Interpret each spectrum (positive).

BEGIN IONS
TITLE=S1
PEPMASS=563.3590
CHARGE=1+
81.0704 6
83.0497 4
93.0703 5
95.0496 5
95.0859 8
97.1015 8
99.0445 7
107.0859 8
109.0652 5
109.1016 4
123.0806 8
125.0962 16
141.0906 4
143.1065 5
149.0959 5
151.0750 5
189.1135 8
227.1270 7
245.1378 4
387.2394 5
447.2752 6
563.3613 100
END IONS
Formula candidates: C33H47N4O4+ 0.15. By mass alone: 149.0959 C10H13O+, 143.1065 C8H15O2+, 109.1016 C8H13+, 109.0652 C7H9O+, 107.0859 C8H11+, 99.0445 C5H7O2+, 97.1015 C7H13+, 95.0859 C7H11+, 95.0496 C6H7O+, 93.0703 C7H9+, 83.0497 C5H7O+, 81.0704 C6H9+. Retention 250 s.

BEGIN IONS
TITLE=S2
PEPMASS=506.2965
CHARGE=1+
81.0704 18 C6H9+
93.0703 17 C7H9+
95.0870 20
97.1016 28 C7H13+
99.0444 20 C5H7O2+
107.0859 35 C8H11+
109.0651 18 C7H9O+
109.1014 33 C8H13+
119.0857 17 C9H11+
121.1028 17
123.0808 19
125.0962 62
149.0961 18 C10H13O+
163.1118 25 C11H15O+
181.1248 17
189.1146 32 C12H15NO+•
191.1090 17
227.1275 100 C12H19O4+
245.1420 43 C15H19NO2+•
251.1249 20
283.1536 19 C15H23O5+
471.2581 30 C24H39O9+ (loss of H2O + NH3)
END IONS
Best ion formula, uncertain: C24H44NO10+. Retention 250 s.

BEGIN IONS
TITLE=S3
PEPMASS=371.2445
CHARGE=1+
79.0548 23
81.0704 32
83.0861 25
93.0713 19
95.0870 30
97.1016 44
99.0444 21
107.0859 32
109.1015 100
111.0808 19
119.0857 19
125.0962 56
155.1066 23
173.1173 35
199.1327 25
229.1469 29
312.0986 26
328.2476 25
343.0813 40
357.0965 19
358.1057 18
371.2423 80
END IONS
By mass alone: 173.1173 C9H17O3+, 155.1066 C9H15O2+, 119.0857 C9H11+, 111.0808 C7H11O+, 109.1015 C8H13+, 107.0859 C8H11+, 99.0444 C5H7O2+, 97.1016 C7H13+, 83.0861 C6H11+, 81.0704 C6H9+, 79.0548 C6H7+. Retention 250 s.

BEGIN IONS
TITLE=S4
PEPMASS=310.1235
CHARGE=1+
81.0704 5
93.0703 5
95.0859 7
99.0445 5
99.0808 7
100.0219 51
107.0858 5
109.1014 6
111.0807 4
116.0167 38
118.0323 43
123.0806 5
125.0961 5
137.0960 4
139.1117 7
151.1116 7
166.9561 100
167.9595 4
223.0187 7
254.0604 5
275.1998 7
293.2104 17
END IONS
By mass alone: 151.1116 C10H15O+, 139.1117 C9H15O+, 109.1014 C8H13+, 99.0808 C6H11O+, 95.0859 C7H11+, 93.0703 C7H9+. Retention 251 s.

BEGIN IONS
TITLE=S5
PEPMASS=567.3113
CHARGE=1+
93.0703 10 C7H9+
95.0870 12
97.0654 9 C6H9O+
99.0445 14 C5H7O2+
107.0859 15 C8H11+
109.0652 11 C7H9O+
109.1016 9 C8H13+
123.0436 18 C7H7O2+
123.0822 12
125.0962 17
153.0910 9 C9H13O2+
165.0903 11 C10H13O2+
167.0690 12
177.0545 11 C10H9O3+
184.0735 13 C9H12O4+•
207.0998 10 C10H16NaO3+
251.1250 100 C12H20NaO4+
252.1290 16
265.1414 14 C13H22NaO4+
293.1363 18 C14H22NaO5+
309.1665 10 C15H26NaO5+
351.1781 11 C17H28NaO6+
END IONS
Best ion formula, uncertain: C28H48NaO10+. This spectrum alone may not be enough to confirm it. Retention 251 s.

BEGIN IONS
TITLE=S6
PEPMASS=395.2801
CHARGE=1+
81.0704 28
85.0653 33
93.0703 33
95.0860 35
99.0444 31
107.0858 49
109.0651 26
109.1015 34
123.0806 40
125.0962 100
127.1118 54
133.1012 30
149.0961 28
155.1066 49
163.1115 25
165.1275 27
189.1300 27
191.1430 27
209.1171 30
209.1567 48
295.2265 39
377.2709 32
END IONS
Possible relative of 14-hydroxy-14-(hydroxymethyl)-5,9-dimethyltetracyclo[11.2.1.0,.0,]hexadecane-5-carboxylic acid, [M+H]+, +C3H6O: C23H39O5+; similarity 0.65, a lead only. Formula candidates: C23H39O5+ 0.76. Under C23H39O5+: main product ions: 295.2265 C18H31O3+, 209.1171 C12H17O3+, 191.1430 C13H19O+, 165.1275 C11H17O+, 163.1115 C11H15O+, 155.1066 C9H15O2+, 149.0961 C10H13O+, 133.1012 C10H13+, 127.1118 C8H15O+, 109.1015 C8H13+, 109.0651 C7H9O+, 107.0858 C8H11+, 99.0444 C5H7O2+, 95.0860 C7H11+, 93.0703 C7H9+, 85.0653 C5H9O+, 81.0704 C6H9+. Mass differences fit H2O to 377.2709. Retention 252 s.

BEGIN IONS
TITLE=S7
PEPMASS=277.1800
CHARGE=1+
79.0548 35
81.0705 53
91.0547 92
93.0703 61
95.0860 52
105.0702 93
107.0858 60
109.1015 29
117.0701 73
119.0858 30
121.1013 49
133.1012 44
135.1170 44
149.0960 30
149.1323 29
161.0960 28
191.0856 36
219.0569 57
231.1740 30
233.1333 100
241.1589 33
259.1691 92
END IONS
Mass differences fit H2O to 259.1691, 2 H2O to 241.1589, CH2O2 to 231.1740. By mass alone: 149.1323 C11H17+, 149.0960 C10H13O+, 135.1170 C10H15+, 133.1012 C10H13+, 119.0858 C9H11+, 117.0701 C9H9+, 109.1015 C8H13+, 107.0858 C8H11+, 105.0702 C8H9+, 95.0860 C7H11+, 93.0703 C7H9+, 91.0547 C7H7+, 81.0705 C6H9+, 79.0548 C6H7+. Retention 252 s.

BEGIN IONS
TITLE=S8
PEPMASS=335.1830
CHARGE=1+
81.0704 4 C6H9+
83.0861 3 C6H11+
85.0654 3 C5H9O+
93.0703 5 C7H9+
95.0860 6 C7H11+
99.0444 4 C5H7O2+
105.0715 3
107.0859 6 C8H11+
109.0650 4 C7H9O+
109.1014 4 C8H13+
111.0807 4 C7H11O+
119.0858 4 C9H11+
121.1012 4
123.0807 4
125.0962 5
129.0909 4 C7H13O2+
135.0805 4
149.0959 3 C10H13O+ (loss of C7H15NaO4)
151.1118 4 C10H15O+ (loss of C7H13NaO4)
175.0987 6
219.0995 6 C11H16NaO3+ (loss of C6H12O2)
335.1829 100 precursor
END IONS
C17H28NaO5+; most likely C17H28O5 as [M+Na]+. No structure assigned. A better scan would help confirm this. Retention 252 s.

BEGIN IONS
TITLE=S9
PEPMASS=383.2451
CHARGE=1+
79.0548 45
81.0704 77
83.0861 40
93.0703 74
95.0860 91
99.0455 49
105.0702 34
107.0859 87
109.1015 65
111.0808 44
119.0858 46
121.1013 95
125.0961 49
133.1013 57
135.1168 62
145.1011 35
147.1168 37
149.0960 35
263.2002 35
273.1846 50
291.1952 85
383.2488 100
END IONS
Formula candidates: C22H31N4O2+ 0.47. By mass alone: 149.0960 C10H13O+, 147.1168 C11H15+, 145.1011 C11H13+, 135.1168 C10H15+, 133.1013 C10H13+, 119.0858 C9H11+, 111.0808 C7H11O+, 109.1015 C8H13+, 107.0859 C8H11+, 105.0702 C8H9+, 95.0860 C7H11+, 93.0703 C7H9+, 83.0861 C6H11+, 81.0704 C6H9+, 79.0548 C6H7+. Retention 252 s.

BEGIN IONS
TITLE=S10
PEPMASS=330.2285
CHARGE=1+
81.0704 18 C6H9+
93.0703 16 C7H9+
95.0859 28 C7H11+
107.0858 21 C8H11+
109.1026 13
121.1013 24
123.0805 12
125.0961 16
133.1013 15 C10H13+ (loss of C7H19NO5)
135.1168 14 C10H15+ (loss of C7H17NO5)
140.0141 16
149.0597 12 C9H9O2+ (loss of C8H23NO3)
177.0286 21
213.1636 16 C16H21+ (loss of CH11NO5)
231.1743 15 C16H23O+ (loss of CH9NO4)
241.1585 24 C17H21O+ (loss of H11NO4)
249.1848 24 C16H25O2+ (loss of CH7NO3)
259.1689 81 C17H23O2+ (loss of H9NO3)
260.1726 20
277.1795 100 C17H25O3+ (loss of 2 H2O + NH3)
278.1830 21
295.1901 35 C17H27O4+ (loss of H2O + NH3)
END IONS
C17H32NO5+; most likely C17H28O5 as [M+NH4]+. No structure assigned. Retention 253 s.

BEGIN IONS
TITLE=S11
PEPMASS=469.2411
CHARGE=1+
81.0704 12 C6H9+
83.0869 11
91.0547 7 C7H7+
93.0703 11 C7H9+
95.0860 8 C7H11+
97.1016 27 C7H13+
99.0445 9 C5H7O2+
107.0858 15 C8H11+
109.1027 8
119.0856 7 C9H11+
123.0806 7
125.0962 40
133.0648 10 C9H9O+
133.1012 19 C10H13+
151.1116 8 C10H15O+
161.0961 12 C11H13O+
189.1147 25
211.0942 8 C9H16NaO4+
225.1104 15 C10H18NaO4+
227.1274 17 C12H19O4+
281.1360 9 C13H22NaO5+ (loss of C9H16O4)
469.2405 100 precursor
END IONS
C22H38NaO9+; most likely C22H38O9 as [M+Na]+. No structure assigned. A better scan would help confirm this. Retention 253 s.

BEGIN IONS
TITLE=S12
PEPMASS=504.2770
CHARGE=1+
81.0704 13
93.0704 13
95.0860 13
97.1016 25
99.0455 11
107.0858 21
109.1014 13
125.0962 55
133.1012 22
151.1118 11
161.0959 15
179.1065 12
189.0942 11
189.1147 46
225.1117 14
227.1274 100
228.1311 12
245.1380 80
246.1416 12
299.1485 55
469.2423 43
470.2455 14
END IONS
By mass alone: 151.1118 C10H15O+, 133.1012 C10H13+, 109.1014 C8H13+, 107.0858 C8H11+, 97.1016 C7H13+, 95.0860 C7H11+, 93.0704 C7H9+, 81.0704 C6H9+. Retention 253 s.

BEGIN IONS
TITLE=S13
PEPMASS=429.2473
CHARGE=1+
81.0704 28 C6H9+
83.0860 15 C6H11+
93.0703 24 C7H9+
95.0859 20 C7H11+
97.1016 43 C7H13+
99.0455 20
107.0858 28 C8H11+
121.1013 37
125.0962 64
127.1133 16
133.0648 100 C9H9O+
139.1116 40 C9H15O+
151.1118 16 C10H15O+
155.1067 16 C9H15O2+
189.1145 30
203.1274 31 C10H19O4+
209.1568 15
227.1273 20 C12H19O4+
295.2264 34 C18H31O3+ (loss of C4H6O5)
377.2685 35
395.2807 27
429.2494 47 precursor
END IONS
Ion formula C22H37O8+; adduct and structure open. A better scan would help confirm this. Retention 254 s.

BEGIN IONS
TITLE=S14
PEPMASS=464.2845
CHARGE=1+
81.0704 23 C6H9+
93.0713 21
95.0858 17 C7H11+
97.1026 36
99.0444 16 C5H7O2+
107.0859 24 C8H11+
119.0858 16 C9H11+
121.1014 27
125.0962 55
133.0648 21 C9H9O+
139.1116 36 C9H15O+
189.1121 51 C9H17O4+
203.1274 43 C10H19O4+
227.1274 58 C12H19O4+
241.1429 63 C13H21O4+
245.1380 100 C12H21O5+
249.1094 62
259.1537 71 C13H23O5+
305.1360 18
411.2378 24 C22H35O7+ (loss of 2 H2O + NH3)
429.2483 62 C22H37O8+ (loss of H2O + NH3)
430.2510 19
END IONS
Best ion formula, uncertain: C22H42NO9+. Retention 254 s.

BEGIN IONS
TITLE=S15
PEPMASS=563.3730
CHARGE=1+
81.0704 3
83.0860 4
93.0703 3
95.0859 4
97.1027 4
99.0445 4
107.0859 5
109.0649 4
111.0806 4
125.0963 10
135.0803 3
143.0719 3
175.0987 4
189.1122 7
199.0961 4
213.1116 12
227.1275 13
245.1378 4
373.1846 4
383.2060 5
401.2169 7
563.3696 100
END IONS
Formula candidates: C36H51O5+ 0.60. Under C36H51O5+: peaks explained: 245.1378 C12H21O5+, 227.1275 C12H19O4+, 213.1116 C11H17O4+, 199.0961 C10H15O4+, 189.1122 C9H17O4+, 111.0806 C7H11O+, 109.0649 C7H9O+, 107.0859 C8H11+, 99.0445 C5H7O2+, 95.0859 C7H11+, 93.0703 C7H9+, 83.0860 C6H11+, 81.0704 C6H9+. Retention 254 s.

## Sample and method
Source given for the study: environmental samples
MS platform: Q Exactive
Extract: 50% ethanol swab
Setting: roommates apartment
Material: surface swab
Data set: MS Human Habitat Group 4
MassIVE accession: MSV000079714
